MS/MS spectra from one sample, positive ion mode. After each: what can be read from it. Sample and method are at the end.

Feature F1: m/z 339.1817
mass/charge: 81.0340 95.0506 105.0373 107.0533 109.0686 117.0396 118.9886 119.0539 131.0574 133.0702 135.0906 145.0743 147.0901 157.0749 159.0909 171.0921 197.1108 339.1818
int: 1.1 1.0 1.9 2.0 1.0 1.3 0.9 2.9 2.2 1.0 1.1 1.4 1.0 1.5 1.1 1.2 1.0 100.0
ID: Composition C18H27O6+; not identified further. May be an in-source fragment. Observed at 4.8 min.

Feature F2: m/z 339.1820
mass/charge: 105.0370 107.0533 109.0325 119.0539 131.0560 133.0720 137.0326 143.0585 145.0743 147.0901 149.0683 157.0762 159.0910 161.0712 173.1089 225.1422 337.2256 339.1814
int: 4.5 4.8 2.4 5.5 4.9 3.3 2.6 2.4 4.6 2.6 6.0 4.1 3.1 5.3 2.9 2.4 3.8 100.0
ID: Composition C18H27O6+; not identified further. May be an in-source fragment. Observed at 4.7 min.

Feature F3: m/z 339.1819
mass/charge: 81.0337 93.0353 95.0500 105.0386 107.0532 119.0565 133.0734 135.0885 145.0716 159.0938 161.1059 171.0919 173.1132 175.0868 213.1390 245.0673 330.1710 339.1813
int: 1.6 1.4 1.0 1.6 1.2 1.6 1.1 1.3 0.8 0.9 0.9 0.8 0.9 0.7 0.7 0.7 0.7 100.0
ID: Composition C18H27O6+; not identified further. May be an in-source fragment. Observed at 4.8 min.

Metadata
Sample origin: Sarcophyton glaucum
Instrument: maXis
Method: C18 reverse phase, ESI positive, maXis
Latitude and longitude as deposited: 7.08 N, 134.26 E
Extract: dichloromethane-methanol (1:1)
Material: soft coral tissue, dried
Genotype: clade D
Dataset: Sarcophyton coral samples from Palau
